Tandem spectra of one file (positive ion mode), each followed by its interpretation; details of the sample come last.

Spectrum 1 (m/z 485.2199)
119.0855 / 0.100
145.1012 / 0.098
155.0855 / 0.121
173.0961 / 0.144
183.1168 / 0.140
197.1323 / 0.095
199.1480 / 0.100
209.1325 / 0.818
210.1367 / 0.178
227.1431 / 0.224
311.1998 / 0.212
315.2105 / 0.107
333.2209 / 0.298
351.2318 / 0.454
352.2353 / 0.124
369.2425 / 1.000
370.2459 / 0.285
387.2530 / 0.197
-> Ion C24H37O8S+, likely [M+H]+ of C24H36O8S; structure open. RT 206 s.

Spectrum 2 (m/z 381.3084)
60.0812 / 0.269 = C3H10N+
72.0811 / 0.960 = C4H10N+
81.0701 / 0.210 = C6H9+
85.0285 / 1.000 = C4H5O2+
89.1074 / 0.605 = C4H13N2+
95.0856 / 0.237 = C7H11+
105.0699 / 0.222 = C8H9+
107.0854 / 0.186 = C8H11+
109.1011 / 0.194 = C8H13+
119.0856 / 0.373 = C9H11+
133.1010 / 0.197 = C10H13+
161.1325 / 0.402 = C12H17+
202.1222 / 0.532 = C13H16NO+
203.1257 / 0.532
216.1385 / 0.236
217.1423 / 0.303
363.3009 / 0.404 = C22H39N2O2+ loss of H2O
381.3120 / 0.242 = precursor
-> Ion C22H41N2O3+, likely [M+H]+ of C22H40N2O3; structure open. RT 212 s.

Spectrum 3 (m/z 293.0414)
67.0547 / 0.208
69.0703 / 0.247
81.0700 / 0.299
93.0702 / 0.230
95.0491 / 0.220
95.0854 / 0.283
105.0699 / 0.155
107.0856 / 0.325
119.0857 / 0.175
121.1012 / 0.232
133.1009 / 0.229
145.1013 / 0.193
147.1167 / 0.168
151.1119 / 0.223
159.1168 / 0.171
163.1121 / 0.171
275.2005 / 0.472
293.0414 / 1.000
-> By mass alone: 107.0856 C8H11+, 105.0699 C8H9+, 95.0854 C7H11+, 95.0491 C6H7O+, 93.0702 C7H9+, 81.0700 C6H9+, 69.0703 C5H9+, 67.0547 C5H7+. RT 214 s.

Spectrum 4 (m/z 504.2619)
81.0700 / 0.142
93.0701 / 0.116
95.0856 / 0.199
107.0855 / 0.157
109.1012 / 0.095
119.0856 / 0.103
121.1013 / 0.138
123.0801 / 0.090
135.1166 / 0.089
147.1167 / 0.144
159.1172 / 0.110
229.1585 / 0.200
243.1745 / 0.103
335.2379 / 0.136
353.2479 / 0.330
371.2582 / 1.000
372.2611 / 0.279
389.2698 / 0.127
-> Composition C24H42NO8S+; not identified further. RT 212 s.

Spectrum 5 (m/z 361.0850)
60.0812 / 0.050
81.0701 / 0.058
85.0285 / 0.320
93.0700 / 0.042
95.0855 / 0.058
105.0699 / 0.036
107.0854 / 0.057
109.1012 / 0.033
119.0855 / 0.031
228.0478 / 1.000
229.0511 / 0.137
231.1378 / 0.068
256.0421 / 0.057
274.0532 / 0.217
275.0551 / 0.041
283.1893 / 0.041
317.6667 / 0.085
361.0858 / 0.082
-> By mass alone: 107.0854 C8H11+, 95.0855 C7H11+, 85.0285 C4H5O2+, 81.0701 C6H9+, 60.0812 C3H10N+. Often a marker: 85.0285 (the acylcarnitine marker); isomers are possible. RT 207 s.

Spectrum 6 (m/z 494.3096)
67.0546 / 0.286 = C5H7+
81.0701 / 0.279 = C6H9+
93.0699 / 0.202 = C7H9+
95.0855 / 0.341 = C7H11+
99.0803 / 0.214 = C6H11O+
109.1013 / 0.306 = C8H13+
134.0600 / 0.217 = C8H8NO+
136.0756 / 0.208 = C8H10NO+
151.1123 / 0.278 = C10H15O+
165.0553 / 0.338 = C9H9O3+
182.0815 / 0.386 = C9H12NO3+
245.1533 / 0.340 = C16H21O2+
287.1630 / 0.370 = C18H23O3+
304.1902 / 0.320 = C18H26NO3+
312.1955 / 1.000
313.1774 / 0.209
330.2060 / 0.590 = C20H28NO3+
376.2125 / 0.607 = C21H30NO5+
-> Ion C27H44NO7+, likely [M+H]+ of C27H43NO7; structure open. RT 216 s.

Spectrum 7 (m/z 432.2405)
67.0546 / 0.190 = C5H7+
71.0859 / 0.194 = C5H11+
81.0701 / 0.169 = C6H9+
85.0286 / 0.210 = C4H5O2+
95.0855 / 0.226 = C7H11+
99.0804 / 0.253 = C6H11O+
109.1013 / 0.422 = C8H13+
139.1119 / 1.000 = C9H15O+
146.0271 / 0.417 = C5H8NO2S+
151.1122 / 0.182 = C10H15O+
155.1067 / 0.436 = C9H15O2+
165.1275 / 0.207 = C11H17O+
173.1174 / 0.726 = C9H17O3+
242.1211 / 0.240 = C12H20NO2S+
244.0426 / 0.241
272.0374 / 0.269
293.2107 / 0.801 = C18H29O3+
294.2136 / 0.179
-> Ion formula probably C21H38NO6S+. This scan alone may not settle the call. RT 216 s.

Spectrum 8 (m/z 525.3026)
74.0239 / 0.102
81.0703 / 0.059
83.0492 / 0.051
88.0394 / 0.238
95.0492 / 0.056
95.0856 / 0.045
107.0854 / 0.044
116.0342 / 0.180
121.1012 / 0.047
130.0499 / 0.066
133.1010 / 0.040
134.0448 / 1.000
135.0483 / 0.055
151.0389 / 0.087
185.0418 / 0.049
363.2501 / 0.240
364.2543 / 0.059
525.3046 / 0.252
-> Precursor loses C6H10O5 to 363.2501. By mass alone: 130.0499 C5H8NO3+, 116.0342 C4H6NO3+, 95.0492 C6H7O+, 88.0394 C3H6NO2+, 83.0492 C5H7O+, 81.0703 C6H9+, 74.0239 C2H4NO2+. RT 212 s.

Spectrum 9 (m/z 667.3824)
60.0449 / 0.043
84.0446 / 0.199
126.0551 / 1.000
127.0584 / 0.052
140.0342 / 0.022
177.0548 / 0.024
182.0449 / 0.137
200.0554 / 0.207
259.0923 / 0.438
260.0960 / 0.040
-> By mass alone: 126.0551 C6H8NO2+, 84.0446 C4H6NO+. Often a marker: 84.0446 (glutamate or glutamine fragment); isomers are possible. RT 217 s.

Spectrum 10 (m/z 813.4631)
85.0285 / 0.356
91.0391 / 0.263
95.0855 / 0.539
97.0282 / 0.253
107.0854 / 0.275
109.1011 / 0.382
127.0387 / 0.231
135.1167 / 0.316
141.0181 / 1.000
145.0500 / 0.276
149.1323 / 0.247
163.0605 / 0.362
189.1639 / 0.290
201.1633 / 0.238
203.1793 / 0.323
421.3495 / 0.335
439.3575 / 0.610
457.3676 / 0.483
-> By mass alone: 149.1323 C11H17+, 135.1167 C10H15+, 109.1011 C8H13+, 107.0854 C8H11+, 95.0855 C7H11+, 91.0391 C3H7O3+, 85.0285 C4H5O2+. RT 210 s.

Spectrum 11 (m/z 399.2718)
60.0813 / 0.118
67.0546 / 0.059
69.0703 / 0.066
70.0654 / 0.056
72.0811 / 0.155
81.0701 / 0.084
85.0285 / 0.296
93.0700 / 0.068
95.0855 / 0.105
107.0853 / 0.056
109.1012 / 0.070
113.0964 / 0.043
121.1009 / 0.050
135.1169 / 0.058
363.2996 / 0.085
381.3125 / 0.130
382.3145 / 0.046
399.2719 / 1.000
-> By mass alone: 135.1169 C10H15+, 121.1009 C9H13+, 113.0964 C7H13O+, 109.1012 C8H13+, 107.0853 C8H11+, 95.0855 C7H11+, 93.0700 C7H9+, 85.0285 C4H5O2+, 81.0701 C6H9+, 72.0811 C4H10N+, 70.0654 C4H8N+, 69.0703 C5H9+, 67.0546 C5H7+, 60.0813 C3H10N+. Often a marker: 85.0285 (the acylcarnitine marker), 70.0654 (proline immonium); isomers are possible. RT 210 s.

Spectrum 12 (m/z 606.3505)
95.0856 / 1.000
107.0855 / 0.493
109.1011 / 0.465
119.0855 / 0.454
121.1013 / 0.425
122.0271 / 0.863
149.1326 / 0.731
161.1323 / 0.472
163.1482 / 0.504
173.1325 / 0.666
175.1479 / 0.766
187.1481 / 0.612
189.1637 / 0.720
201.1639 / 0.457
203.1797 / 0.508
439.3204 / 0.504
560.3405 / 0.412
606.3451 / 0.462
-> By mass alone: 173.1325 C13H17+, 163.1482 C12H19+, 161.1323 C12H17+, 149.1326 C11H17+, 121.1013 C9H13+, 119.0855 C9H11+, 109.1011 C8H13+, 107.0855 C8H11+, 95.0856 C7H11+. RT 213 s.

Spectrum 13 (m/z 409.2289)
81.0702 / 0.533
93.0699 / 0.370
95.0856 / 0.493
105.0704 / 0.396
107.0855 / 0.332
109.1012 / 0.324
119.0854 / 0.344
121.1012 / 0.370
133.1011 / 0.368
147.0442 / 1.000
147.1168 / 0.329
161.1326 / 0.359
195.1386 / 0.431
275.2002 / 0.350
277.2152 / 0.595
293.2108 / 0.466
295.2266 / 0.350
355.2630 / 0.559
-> By mass alone: 161.1326 C12H17+, 147.1168 C11H15+, 133.1011 C10H13+, 121.1012 C9H13+, 119.0854 C9H11+, 109.1012 C8H13+, 107.0855 C8H11+, 105.0704 C8H9+, 95.0856 C7H11+, 93.0699 C7H9+, 81.0702 C6H9+. RT 206 s.

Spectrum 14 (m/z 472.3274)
60.0812 / 0.242 = C3H10N+
81.0701 / 0.162 = C6H9+
85.0285 / 0.892 = C4H5O2+
95.0855 / 0.144 = C7H11+
107.0856 / 0.084 = C8H11+
109.1011 / 0.095 = C8H13+
119.0854 / 0.097 = C9H11+
121.1012 / 0.097 = C9H13+
133.1012 / 0.130 = C10H13+
135.1166 / 0.086 = C10H15+
144.1018 / 0.095 = C7H14NO2+
145.1011 / 0.109 = C11H13+
147.1169 / 0.094 = C11H15+
149.0958 / 0.078 = C10H13O+
159.1172 / 0.095 = C12H15+
173.1324 / 0.088 = C13H17+
275.1998 / 0.178
472.3272 / 1.000 = precursor
-> Ion C25H46NO7+, likely [M+H]+ of C25H45NO7; structure open. RT 208 s.

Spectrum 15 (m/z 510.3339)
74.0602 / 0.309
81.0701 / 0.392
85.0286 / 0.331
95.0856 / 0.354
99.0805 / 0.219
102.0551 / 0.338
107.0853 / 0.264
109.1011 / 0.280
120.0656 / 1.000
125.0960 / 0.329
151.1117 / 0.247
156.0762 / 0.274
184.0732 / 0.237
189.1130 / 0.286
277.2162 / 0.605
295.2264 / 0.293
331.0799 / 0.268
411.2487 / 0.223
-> By mass alone: 156.0762 C6H10N3O2+, 120.0656 C4H10NO3+, 109.1011 C8H13+, 107.0853 C8H11+, 102.0551 C4H8NO2+, 99.0805 C6H11O+, 95.0856 C7H11+, 85.0286 C4H5O2+, 81.0701 C6H9+, 74.0602 C3H8NO+. RT 211 s.

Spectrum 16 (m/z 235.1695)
121.1011 / 0.021
147.1169 / 0.020
217.1589 / 1.000 = C15H21O+ loss of H2O
218.1622 / 0.179
235.1693 / 0.291 = precursor
-> [M+H]+ of C15H22O2; a weak lead is Valerenic acid, CC(=CC1CCC(C)C2CCC(C)=C12)C(=O)O or something close to it. RT 215 s.
Candidates for C15H22O2 [M+H]+, with the chance of each: Valerenic acid, CC(=CC1CCC(C)C2CCC(C)=C12)C(=O)O (44%) | not listed (56%)

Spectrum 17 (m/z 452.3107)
62.0605 / 0.245 = C2H8NO+
81.0700 / 0.079 = C6H9+
93.0702 / 0.054 = C7H9+
95.0606 / 0.060 = C5H7N2+
95.0854 / 0.074 = C7H11+
109.1012 / 0.050 = C8H13+
110.0713 / 0.506 = C5H8N3+
112.0867 / 0.056 = C5H10N3+
119.0857 / 0.049 = C9H11+
121.1010 / 0.052 = C9H13+
147.1168 / 0.057 = C11H15+
156.0769 / 0.353 = C6H10N3O2+
159.1167 / 0.050 = C12H15+
398.3061 / 0.069
406.3062 / 0.194 = C23H40N3O3+ loss of CH2O2
407.3081 / 0.058
416.3153 / 0.119
452.3122 / 1.000 = precursor
-> Ion C24H42N3O5+, likely [M+H]+ of C24H41N3O5; structure open. This scan alone may not settle the call. RT 207 s.
Candidates for C24H41N3O5 [M+H]+, with the chance of each: O=C(O)CCCCCCCCCCCCCCCCC(=O)NC(Cc1cnc[nH]1)C(=O)O (in silico) (11%) | O=C(CCCCCCCC1OC1CCCCCCCCO)NC(Cc1cnc[nH]1)C(=O)O (in silico) (6%) | not listed (83%)

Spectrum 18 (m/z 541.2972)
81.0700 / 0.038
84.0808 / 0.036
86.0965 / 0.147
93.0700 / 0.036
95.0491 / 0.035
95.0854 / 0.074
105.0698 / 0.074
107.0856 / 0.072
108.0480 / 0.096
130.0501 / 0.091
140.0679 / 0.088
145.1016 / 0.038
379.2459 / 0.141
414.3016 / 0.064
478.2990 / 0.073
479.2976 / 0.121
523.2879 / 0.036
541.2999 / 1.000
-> Precursor loses H2O to 523.2879, C6H10O5 to 379.2459. By mass alone: 145.1016 C11H13+, 130.0501 C5H8NO3+, 107.0856 C8H11+, 105.0698 C8H9+, 95.0854 C7H11+, 93.0700 C7H9+, 86.0965 C5H12N+, 84.0808 C5H10N+, 81.0700 C6H9+. Often a marker: 86.0965 (leucine or isoleucine immonium), 84.0808 (lysine or pipecolate immonium); isomers are possible. RT 208 s.

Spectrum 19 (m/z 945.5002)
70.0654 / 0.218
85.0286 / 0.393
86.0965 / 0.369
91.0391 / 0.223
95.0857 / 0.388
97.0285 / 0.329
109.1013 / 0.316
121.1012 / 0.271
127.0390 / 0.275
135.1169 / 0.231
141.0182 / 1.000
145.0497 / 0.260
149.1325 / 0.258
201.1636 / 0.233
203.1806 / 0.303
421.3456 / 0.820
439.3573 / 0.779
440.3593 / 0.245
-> By mass alone: 149.1325 C11H17+, 135.1169 C10H15+, 127.0390 C6H7O3+, 121.1012 C9H13+, 109.1013 C8H13+, 97.0285 C5H5O2+, 95.0857 C7H11+, 91.0391 C3H7O3+, 86.0965 C5H12N+, 85.0286 C4H5O2+, 70.0654 C4H8N+. Often a marker: 86.0965 (leucine or isoleucine immonium), 70.0654 (proline immonium); isomers are possible. RT 207 s.

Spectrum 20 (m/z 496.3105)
62.0605 / 0.193 = C2H8NO+
81.0700 / 0.196 = C6H9+
85.0284 / 0.202 = C4H5O2+
95.0855 / 0.210 = C7H11+
104.1069 / 0.350 = C5H14NO+
106.0500 / 0.524 = C3H8NO3+
107.0854 / 0.195 = C8H11+
108.0478 / 1.000 = C3H10NOS+
133.1011 / 0.190 = C10H13+
184.0735 / 0.215 = C9H12O4+•
293.2106 / 0.249 = C18H29O3+
331.0812 / 0.255
335.2371 / 0.210 = C24H31O+
414.2999 / 0.727 = C26H40NO3+ loss of CH6O2S
415.3032 / 0.228
432.3098 / 0.337 = C26H42NO4+ loss of CH4OS
478.2980 / 0.410 = C27H44NO4S+ loss of H2O
496.3148 / 0.313 = precursor
-> Tentatively CC(CCC(=O)NCCS(C)=O)C1CCC2C3C(=O)CC4CC(O)CCC4(C)C3CC(O)C12C (C27H45NO5S, [M+H]+). Likely class: Steroids and steroid derivatives. RT 207 s.
Candidates for C27H45NO5S [M+H]+, with the chance of each: CC(CCC(=O)NCCS(C)=O)C1CCC2C3C(=O)CC4CC(O)CCC4(C)C3CC(O)C12C (64%) | not listed (36%)

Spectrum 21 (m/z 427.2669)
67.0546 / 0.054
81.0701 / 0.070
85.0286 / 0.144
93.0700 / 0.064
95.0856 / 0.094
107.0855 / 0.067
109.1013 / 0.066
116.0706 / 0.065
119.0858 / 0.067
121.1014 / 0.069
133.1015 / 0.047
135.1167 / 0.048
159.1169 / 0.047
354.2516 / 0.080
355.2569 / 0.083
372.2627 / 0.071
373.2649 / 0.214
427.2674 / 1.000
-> By mass alone: 159.1169 C12H15+, 135.1167 C10H15+, 133.1015 C10H13+, 121.1014 C9H13+, 119.0858 C9H11+, 116.0706 C5H10NO2+, 109.1013 C8H13+, 107.0855 C8H11+, 95.0856 C7H11+, 93.0700 C7H9+, 85.0286 C4H5O2+, 81.0701 C6H9+, 67.0546 C5H7+. RT 217 s.

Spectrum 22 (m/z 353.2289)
81.0701 / 0.022 = C6H9+
93.0700 / 0.026 = C7H9+
95.0857 / 0.037 = C7H11+
107.0855 / 0.048 = C8H11+
109.1012 / 0.025 = C8H13+
121.1012 / 0.025 = C9H13+
122.0269 / 0.032
133.1012 / 0.169 = C10H13+
137.0961 / 0.078 = C9H13O+
145.1009 / 0.022 = C11H13+
157.1011 / 0.026 = C12H13+
164.0377 / 0.022
173.1321 / 0.026 = C13H17+
191.1431 / 0.194 = C13H19O+
211.1481 / 0.023 = C16H19+
294.2425 / 0.045
335.2332 / 0.042
353.2289 / 1.000 = precursor
-> A weak lead: FA 18:1;O3, C18H34O5, [M+Na]+. This scan alone may not settle the call. RT 215 s.

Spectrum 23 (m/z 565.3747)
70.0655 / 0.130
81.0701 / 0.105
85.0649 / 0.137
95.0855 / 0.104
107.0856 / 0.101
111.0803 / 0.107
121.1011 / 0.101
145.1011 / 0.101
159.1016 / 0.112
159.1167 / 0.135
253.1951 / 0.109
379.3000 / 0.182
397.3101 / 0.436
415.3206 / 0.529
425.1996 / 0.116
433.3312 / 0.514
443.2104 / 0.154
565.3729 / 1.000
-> Precursor loses C5H8O4 to 433.3312. By mass alone: 159.1167 C12H15+, 159.1016 C8H15O3+, 145.1011 C11H13+, 121.1011 C9H13+, 107.0856 C8H11+, 95.0855 C7H11+, 85.0649 C5H9O+, 81.0701 C6H9+, 70.0655 C4H8N+. Often a marker: 70.0655 (proline immonium); isomers are possible. RT 208 s.

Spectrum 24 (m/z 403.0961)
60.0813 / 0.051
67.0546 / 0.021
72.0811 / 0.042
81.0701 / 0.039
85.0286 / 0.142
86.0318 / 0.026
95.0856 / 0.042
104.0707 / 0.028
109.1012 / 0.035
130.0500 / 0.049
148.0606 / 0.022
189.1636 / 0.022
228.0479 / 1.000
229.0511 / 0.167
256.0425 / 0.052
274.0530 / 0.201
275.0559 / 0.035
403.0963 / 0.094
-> Precursor loses C5H7NO3 to 274.0530. By mass alone: 85.0286 C4H5O2+, 60.0813 C3H10N+. Tentative formulas, best first: C14H24N2NaO6S2+, score 0.08. RT 215 s.

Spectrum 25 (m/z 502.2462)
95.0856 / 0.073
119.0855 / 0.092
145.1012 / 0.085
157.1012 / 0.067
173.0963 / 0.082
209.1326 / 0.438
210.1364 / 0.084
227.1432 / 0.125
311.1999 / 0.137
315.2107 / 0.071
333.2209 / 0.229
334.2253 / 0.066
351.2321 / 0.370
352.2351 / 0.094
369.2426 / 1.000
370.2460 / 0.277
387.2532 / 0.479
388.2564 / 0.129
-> Ion C24H40NO8S+, likely [M+NH4]+ of C24H36O8S; structure open. RT 206 s.

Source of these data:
Organism or sample type: Mus musculus
Mass spectrometer: Q Exactive
Study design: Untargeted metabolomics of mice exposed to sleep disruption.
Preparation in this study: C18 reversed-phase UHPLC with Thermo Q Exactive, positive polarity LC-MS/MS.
Treatment: sleep disruption (group not specified)
Strain: C57BL/6N
Method: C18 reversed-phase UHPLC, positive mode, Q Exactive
Dataset: ONR MouseStudy
